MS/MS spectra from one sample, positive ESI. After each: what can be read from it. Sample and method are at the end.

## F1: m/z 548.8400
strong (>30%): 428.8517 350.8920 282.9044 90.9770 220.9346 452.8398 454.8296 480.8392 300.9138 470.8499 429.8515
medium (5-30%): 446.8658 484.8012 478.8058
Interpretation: Likely inorganic or metal-containing ion. Confidence 0.80. RT 373 s.

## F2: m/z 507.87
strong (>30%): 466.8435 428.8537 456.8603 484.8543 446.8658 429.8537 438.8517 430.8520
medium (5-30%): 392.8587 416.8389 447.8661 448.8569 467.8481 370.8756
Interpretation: Likely inorganic or metal-containing ion. Confidence 0.80. RT 364 s.

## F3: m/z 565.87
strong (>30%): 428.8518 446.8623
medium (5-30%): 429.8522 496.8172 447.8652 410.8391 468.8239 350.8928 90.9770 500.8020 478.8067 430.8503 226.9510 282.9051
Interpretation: Likely inorganic or metal-containing ion. Confidence 0.80. RT 367 s.

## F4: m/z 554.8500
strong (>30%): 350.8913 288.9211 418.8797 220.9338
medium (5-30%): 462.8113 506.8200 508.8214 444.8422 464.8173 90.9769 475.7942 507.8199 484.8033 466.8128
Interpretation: Likely inorganic or metal-containing ion. Confidence 0.80. RT 367 s.

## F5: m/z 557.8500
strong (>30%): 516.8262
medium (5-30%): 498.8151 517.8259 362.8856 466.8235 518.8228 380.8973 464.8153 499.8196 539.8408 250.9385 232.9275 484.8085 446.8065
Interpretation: Likely inorganic or metal-containing ion. Confidence 0.80. RT 367 s.

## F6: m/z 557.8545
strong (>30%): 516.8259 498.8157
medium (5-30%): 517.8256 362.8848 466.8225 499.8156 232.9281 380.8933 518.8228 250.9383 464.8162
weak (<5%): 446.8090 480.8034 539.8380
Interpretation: Likely inorganic or metal-containing ion. Confidence 0.80. RT 354 s.

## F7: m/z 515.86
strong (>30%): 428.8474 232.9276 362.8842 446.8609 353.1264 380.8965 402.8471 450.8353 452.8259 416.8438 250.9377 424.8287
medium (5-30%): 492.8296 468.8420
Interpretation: Likely inorganic or metal-containing ion. Confidence 0.80. RT 370 s.

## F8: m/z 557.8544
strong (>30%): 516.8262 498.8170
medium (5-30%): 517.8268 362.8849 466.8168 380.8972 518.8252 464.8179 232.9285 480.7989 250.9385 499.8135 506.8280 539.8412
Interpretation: Likely inorganic or metal-containing ion. Confidence 0.80. RT 373 s.

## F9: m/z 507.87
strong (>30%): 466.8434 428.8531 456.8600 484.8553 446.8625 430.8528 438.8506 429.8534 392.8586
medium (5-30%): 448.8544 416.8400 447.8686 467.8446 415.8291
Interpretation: Likely inorganic or metal-containing ion. Confidence 0.80. RT 357 s.

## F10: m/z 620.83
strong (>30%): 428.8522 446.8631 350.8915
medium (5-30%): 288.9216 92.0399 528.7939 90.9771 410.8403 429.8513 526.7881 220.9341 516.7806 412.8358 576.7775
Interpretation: Likely inorganic or metal-containing ion. Confidence 0.80. RT 371 s.

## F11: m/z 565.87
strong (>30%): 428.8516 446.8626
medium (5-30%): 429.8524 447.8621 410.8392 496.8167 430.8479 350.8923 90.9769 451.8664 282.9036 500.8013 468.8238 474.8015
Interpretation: Likely inorganic or metal-containing ion. Confidence 0.80. RT 358 s.

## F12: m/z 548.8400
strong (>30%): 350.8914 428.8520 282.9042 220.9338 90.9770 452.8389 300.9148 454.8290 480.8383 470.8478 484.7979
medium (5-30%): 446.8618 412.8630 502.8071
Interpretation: Likely inorganic or metal-containing ion. Confidence 0.80. RT 354 s.

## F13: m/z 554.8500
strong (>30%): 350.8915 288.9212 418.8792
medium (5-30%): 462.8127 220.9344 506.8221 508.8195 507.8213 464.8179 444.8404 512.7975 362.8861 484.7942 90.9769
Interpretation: Likely inorganic or metal-containing ion. Confidence 0.80. RT 358 s.

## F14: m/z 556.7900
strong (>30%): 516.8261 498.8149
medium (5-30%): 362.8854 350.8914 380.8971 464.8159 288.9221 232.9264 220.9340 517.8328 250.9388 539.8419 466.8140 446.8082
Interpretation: Likely inorganic or metal-containing ion. Confidence 0.80. RT 361 s.

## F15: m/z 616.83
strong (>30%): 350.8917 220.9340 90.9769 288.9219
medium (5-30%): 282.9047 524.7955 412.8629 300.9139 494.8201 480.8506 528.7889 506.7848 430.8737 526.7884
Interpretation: Likely inorganic or metal-containing ion. Confidence 0.80. RT 358 s.

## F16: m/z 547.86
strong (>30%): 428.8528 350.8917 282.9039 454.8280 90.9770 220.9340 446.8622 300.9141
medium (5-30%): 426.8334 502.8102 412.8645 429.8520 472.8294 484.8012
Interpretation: Likely inorganic or metal-containing ion. Confidence 0.80. RT 356 s.

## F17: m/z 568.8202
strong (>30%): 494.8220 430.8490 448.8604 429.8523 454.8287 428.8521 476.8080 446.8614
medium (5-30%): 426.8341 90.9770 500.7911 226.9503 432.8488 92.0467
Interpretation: Likely inorganic or metal-containing ion. Confidence 0.80. RT 362 s.

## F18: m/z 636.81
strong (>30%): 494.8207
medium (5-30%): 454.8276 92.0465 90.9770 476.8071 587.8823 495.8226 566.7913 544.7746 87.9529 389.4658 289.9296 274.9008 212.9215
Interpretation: Likely inorganic or metal-containing ion. Confidence 0.80. RT 371 s.

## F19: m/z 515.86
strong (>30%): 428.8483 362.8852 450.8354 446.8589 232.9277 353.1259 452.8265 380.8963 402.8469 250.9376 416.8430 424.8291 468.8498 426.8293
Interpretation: Likely inorganic or metal-containing ion. Confidence 0.80. RT 357 s.

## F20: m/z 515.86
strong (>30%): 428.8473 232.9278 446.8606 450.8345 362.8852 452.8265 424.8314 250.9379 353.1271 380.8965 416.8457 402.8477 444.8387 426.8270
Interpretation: Likely inorganic or metal-containing ion. Confidence 0.80. RT 363 s.

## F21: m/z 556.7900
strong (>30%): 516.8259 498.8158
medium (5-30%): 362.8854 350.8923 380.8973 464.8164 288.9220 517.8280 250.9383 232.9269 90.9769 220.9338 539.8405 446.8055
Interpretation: Likely inorganic or metal-containing ion. Confidence 0.80. RT 370 s.

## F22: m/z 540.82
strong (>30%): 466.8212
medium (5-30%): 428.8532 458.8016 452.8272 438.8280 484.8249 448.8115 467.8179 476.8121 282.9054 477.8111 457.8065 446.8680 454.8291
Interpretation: Likely inorganic or metal-containing ion. Confidence 0.80. RT 366 s.

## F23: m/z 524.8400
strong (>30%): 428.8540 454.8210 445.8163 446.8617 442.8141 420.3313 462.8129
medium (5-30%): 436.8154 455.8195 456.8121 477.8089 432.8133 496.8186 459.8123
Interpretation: Likely inorganic or metal-containing ion. Confidence 0.65. RT 364 s.

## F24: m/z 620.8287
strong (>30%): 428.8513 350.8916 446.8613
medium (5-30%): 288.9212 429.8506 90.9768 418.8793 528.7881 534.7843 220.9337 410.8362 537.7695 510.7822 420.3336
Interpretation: Likely inorganic or metal-containing ion. Confidence 0.80. RT 363 s.

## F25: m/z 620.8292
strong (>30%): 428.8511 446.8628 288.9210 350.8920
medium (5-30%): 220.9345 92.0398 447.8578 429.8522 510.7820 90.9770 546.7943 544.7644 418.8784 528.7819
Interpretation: Likely inorganic or metal-containing ion. Confidence 0.80. RT 352 s.

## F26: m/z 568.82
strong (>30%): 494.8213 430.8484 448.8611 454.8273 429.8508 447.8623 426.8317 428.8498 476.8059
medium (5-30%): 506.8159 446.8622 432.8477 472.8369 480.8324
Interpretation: Likely inorganic or metal-containing ion. Confidence 0.80. RT 353 s.

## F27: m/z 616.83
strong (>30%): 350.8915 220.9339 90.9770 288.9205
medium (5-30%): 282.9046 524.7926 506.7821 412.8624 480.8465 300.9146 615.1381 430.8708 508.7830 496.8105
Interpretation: Likely inorganic or metal-containing ion. Confidence 0.80. RT 370 s.

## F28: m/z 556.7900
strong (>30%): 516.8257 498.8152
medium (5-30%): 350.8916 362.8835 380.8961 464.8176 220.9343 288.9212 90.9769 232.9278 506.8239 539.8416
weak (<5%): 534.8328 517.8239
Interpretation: Likely inorganic or metal-containing ion. Confidence 0.80. RT 352 s.

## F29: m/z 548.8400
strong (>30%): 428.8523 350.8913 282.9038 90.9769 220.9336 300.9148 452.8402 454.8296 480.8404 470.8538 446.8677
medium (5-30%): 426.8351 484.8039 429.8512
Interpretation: Likely inorganic or metal-containing ion. Confidence 0.80. RT 367 s.

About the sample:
Sample origin: Nostoc punctiforme
Instrument: Q Exactive
Preparation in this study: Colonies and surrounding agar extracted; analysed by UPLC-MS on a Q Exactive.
Strain: ATCC 29133 (PCC 73102)
Genotype: pks2 knockout
Extract: colony and surrounding agar
Project: Nostoc punctiforme ATCC 29133
MassIVE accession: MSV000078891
